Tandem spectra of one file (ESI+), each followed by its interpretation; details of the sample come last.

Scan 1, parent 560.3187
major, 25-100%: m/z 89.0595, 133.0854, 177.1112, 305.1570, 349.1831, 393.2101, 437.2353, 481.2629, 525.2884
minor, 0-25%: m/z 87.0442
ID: Small ions: 133.0854 C6H13O3+, 89.0595 C4H9O2+, 87.0442 C4H7O2+. Often a marker: 133.0854 (polyethylene glycol unit), 89.0595 (polyethylene glycol unit); isomers are possible. Retention 252 s.

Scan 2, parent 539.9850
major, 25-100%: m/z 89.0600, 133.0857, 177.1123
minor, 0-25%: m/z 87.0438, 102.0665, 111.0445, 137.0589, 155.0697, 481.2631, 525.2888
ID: Small ions: 133.0857 C6H13O3+, 111.0445 C6H7O2+, 89.0600 C4H9O2+, 87.0438 C4H7O2+. Often a marker: 133.0857 (polyethylene glycol unit), 89.0600 (polyethylene glycol unit); isomers are possible. Retention 253 s.

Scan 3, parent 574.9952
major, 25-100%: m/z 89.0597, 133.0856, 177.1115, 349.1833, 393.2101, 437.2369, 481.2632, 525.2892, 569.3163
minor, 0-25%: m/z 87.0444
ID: Small ions: 133.0856 C6H13O3+, 89.0597 C4H9O2+, 87.0444 C4H7O2+. Often a marker: 133.0856 (polyethylene glycol unit), 89.0597 (polyethylene glycol unit); isomers are possible. Retention 254 s.

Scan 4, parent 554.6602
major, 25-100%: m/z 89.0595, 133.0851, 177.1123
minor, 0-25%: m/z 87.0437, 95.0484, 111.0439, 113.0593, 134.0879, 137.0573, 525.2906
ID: Small ions: 113.0593 C6H9O2+, 111.0439 C6H7O2+, 89.0595 C4H9O2+, 87.0437 C4H7O2+. Often a marker: 89.0595 (polyethylene glycol unit); isomers are possible. Retention 255 s.

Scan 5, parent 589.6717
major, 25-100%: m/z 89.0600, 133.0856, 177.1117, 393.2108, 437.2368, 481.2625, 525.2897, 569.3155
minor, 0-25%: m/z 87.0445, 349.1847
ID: Small ions: 133.0856 C6H13O3+, 89.0600 C4H9O2+, 87.0445 C4H7O2+. Often a marker: 133.0856 (polyethylene glycol unit), 89.0600 (polyethylene glycol unit); isomers are possible. Retention 255 s.

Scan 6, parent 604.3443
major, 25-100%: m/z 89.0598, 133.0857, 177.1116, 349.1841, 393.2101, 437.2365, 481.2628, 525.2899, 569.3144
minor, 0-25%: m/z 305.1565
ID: Small ions: 133.0857 C6H13O3+, 89.0598 C4H9O2+. Often a marker: 133.0857 (polyethylene glycol unit), 89.0598 (polyethylene glycol unit); isomers are possible. Retention 256 s.

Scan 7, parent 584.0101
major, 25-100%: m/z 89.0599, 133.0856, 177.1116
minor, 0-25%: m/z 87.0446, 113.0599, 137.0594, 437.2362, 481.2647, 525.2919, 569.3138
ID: Small ions: 133.0856 C6H13O3+, 113.0599 C6H9O2+, 89.0599 C4H9O2+. Often a marker: 133.0856 (polyethylene glycol unit), 89.0599 (polyethylene glycol unit); isomers are possible. Retention 256 s.

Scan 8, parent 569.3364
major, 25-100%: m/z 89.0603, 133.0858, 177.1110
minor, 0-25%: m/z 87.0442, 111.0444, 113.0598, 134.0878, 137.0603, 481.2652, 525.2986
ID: Small ions: 133.0858 C6H13O3+, 113.0598 C6H9O2+, 111.0444 C6H7O2+, 87.0442 C4H7O2+. Often a marker: 133.0858 (polyethylene glycol unit); isomers are possible. Retention 256 s.

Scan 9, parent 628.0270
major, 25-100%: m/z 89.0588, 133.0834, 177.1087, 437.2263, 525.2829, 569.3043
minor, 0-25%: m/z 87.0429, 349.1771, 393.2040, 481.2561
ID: Small ions: 89.0588 C4H9O2+, 87.0429 C4H7O2+. Often a marker: 89.0588 (polyethylene glycol unit); isomers are possible. Retention 261 s.

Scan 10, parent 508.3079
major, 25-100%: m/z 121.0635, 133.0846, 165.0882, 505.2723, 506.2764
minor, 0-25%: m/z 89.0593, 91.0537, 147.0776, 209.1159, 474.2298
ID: Small ions: 91.0537 C7H7+, 89.0593 C4H9O2+. Often a marker: 89.0593 (polyethylene glycol unit); isomers are possible. Retention 269 s.

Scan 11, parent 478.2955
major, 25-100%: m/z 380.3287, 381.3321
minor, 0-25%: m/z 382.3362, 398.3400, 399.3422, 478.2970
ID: Best ion formula, uncertain: C27H44NO4S+. Likely class: Steroids and steroid derivatives. (p = 0.63). Retention 271 s.
Peak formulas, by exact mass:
- 380.3287 C27H42N+
- 398.3400 C27H44NO+
- 478.2970 C27H44NO4S+ precursor

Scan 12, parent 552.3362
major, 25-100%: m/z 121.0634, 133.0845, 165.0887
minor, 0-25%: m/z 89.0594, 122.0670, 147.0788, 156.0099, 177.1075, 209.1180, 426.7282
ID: [M+NH4]+ of C26H46O11; best candidate, uncertain: OCCOCCOCCOCCOCCOCCOCCOCCOCCOCCOc1ccccc1. A better scan would help confirm this. (p = 0.59). Retention 272 s.
Peak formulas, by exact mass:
- 89.0594 C4H9O2+
- 121.0634 C8H9O+
- 133.0845 C6H13O3+
- 209.1180 C15H15N+•
Ranked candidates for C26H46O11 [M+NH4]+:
- 0.59 OCCOCCOCCOCCOCCOCCOCCOCCOCCOCCOc1ccccc1
- 0.41 not listed

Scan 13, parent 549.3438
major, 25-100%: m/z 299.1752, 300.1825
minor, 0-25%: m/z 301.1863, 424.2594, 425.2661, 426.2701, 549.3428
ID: Ion C32H45N4O4+, likely [M+H]+ of C32H44N4O4; structure open. A better scan would help confirm this. (p = 0.87). Retention 275 s.
Peak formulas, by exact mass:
- 299.1752 C18H23N2O2+
- 300.1825 C18H24N2O2+•
- 425.2661 C27H37O4+
- 549.3428 C32H45N4O4+ precursor

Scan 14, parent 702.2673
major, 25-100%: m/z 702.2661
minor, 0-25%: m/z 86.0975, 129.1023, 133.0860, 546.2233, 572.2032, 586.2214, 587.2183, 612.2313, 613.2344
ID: Small ions: 133.0860 C6H13O3+, 129.1023 C6H13N2O+. Often a marker: 133.0860 (polyethylene glycol unit); isomers are possible. Candidate ion formulas, none certain: C41H35F3N5O3+ (score 0.43, explains 94%). Retention 276 s.

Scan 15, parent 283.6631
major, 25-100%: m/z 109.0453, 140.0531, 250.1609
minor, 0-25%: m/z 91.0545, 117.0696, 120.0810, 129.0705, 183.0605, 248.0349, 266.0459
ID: No confident match or formula. Retention 285 s.

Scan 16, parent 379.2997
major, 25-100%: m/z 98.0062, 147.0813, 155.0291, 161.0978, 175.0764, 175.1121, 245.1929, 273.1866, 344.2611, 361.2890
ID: Mass differences fit H2O to 361.2890, H2O + NH3 to 344.2611. Retention 290 s.

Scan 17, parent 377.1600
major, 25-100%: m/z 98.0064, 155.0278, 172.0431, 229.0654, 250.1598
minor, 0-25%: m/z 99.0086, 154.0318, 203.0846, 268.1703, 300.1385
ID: Unassigned. Retention 295 s.

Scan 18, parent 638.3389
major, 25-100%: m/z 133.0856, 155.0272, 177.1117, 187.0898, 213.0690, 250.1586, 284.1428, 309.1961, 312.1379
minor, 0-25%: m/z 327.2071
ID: Ion C34H48N5O5S+, likely [M+H]+ of C34H47N5O5S; structure open. (p = 0.80). Retention 296 s.
Peak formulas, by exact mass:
- 155.0272 C6H7N2OS+
- 187.0898 C8H15N2OS+
- 309.1961 C20H25N2O+
Ranked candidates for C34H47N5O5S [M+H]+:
- 0.12 CC(=O)NC(Cc1ccccc1)C(O)CC(Cc1ccccc1)NC(=O)C(NC(=O)N(C)Cc1csc(C(C)(C)O)n1)C(C)C (in silico)
- 0.04 CC(=O)NC(Cc1ccccc1)CC(O)C(Cc1ccccc1)NC(=O)C(NC(=O)N(C)Cc1csc(C(C)(C)O)n1)C(C)C (in silico)
- 0.84 not listed

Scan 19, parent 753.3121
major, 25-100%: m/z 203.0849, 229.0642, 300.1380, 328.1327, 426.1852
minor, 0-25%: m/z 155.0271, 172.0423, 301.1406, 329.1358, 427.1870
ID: [M+H]+ of C37H48N6O7S2; best candidate, uncertain: CC(C)C(NC(=O)N(C)Cc1csc(C(C)(O)CO)n1)C(=O)NC(Cc1ccccc1)CC(O)C(Cc1ccccc1)NC(=O)OCc1cncs1. Likely class: Carboxylic acids and derivatives. (p = 0.63). Retention 297 s.
Peak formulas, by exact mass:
- 155.0271 C6H7N2OS+
- 172.0423 C7H10NO2S+
Ranked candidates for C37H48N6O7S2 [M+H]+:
- 0.63 CC(C)C(NC(=O)N(C)Cc1csc(C(C)(O)CO)n1)C(=O)NC(Cc1ccccc1)CC(O)C(Cc1ccccc1)NC(=O)OCc1cncs1
- 0.08 CC(C)C(NC(=O)N(C)Cc1csc(C(C)(C)OO)n1)C(=O)NC(Cc1ccccc1)CC(O)C(Cc1ccccc1)NC(=O)OCc1cncs1
- 0.29 not listed

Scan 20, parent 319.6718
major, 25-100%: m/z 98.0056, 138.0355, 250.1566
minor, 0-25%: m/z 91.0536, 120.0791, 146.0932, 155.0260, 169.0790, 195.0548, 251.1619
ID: Small ions: 91.0536 C7H7+. Retention 298 s.

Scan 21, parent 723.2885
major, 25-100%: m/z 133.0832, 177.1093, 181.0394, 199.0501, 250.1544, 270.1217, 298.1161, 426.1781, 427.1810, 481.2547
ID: No annotation. Retention 303 s.

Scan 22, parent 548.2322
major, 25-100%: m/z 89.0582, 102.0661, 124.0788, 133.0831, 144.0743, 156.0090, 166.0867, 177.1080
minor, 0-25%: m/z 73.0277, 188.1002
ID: Small ions: 73.0277 C3H5O2+. Retention 304 s.

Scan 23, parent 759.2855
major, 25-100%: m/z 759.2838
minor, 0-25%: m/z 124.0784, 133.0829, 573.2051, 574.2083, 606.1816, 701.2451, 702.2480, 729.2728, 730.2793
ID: Mass differences fit CH2O to 729.2728. Retention 316 s.

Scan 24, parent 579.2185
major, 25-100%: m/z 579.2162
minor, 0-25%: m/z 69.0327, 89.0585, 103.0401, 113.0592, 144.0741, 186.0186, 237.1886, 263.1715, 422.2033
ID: Small ions: 89.0585 C4H9O2+. Often a marker: 89.0585 (polyethylene glycol unit); isomers are possible. Retention 324 s.

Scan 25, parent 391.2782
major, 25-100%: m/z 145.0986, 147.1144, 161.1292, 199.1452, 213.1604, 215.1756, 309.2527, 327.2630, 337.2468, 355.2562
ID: Mass differences fit 2 H2O to 355.2562, 3 H2O to 337.2468. Retention 327 s.

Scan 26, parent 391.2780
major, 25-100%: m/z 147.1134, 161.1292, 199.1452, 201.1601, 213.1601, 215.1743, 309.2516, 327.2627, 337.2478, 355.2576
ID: Mass differences fit CH2O2 + H2O to 327.2627. Candidate ion formulas, none certain: C19H39N2O6+ (score 0.12, explains 42%). Retention 329 s.

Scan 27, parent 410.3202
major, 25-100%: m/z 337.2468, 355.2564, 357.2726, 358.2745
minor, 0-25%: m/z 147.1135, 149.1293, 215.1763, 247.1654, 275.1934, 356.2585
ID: Unknown. Retention 359 s.

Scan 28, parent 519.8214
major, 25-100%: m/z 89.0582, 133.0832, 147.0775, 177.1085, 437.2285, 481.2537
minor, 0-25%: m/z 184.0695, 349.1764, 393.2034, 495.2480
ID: Unassigned. Retention 373 s.

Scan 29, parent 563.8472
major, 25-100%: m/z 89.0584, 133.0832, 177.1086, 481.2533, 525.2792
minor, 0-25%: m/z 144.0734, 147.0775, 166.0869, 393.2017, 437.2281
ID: No annotation. Retention 373 s.

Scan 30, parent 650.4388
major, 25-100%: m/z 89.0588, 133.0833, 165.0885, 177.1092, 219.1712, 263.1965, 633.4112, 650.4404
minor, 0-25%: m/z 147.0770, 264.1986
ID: Mass differences fit NH3 to 633.4112. Small ions: 89.0588 C4H9O2+. Often a marker: 89.0588 (polyethylene glycol unit); isomers are possible. Retention 386 s.

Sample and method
Source: Homo sapiens
Acquired on: maXis
Preparation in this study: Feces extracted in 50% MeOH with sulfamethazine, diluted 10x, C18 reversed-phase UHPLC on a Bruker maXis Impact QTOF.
Sample metadata: clinical group: HIV infection with opioid and methamphetamine addiction; extract: 50% methanol; method: C18 RP-UHPLC, Bruker maXis Impact; material: feces; treatment: with buffer
Data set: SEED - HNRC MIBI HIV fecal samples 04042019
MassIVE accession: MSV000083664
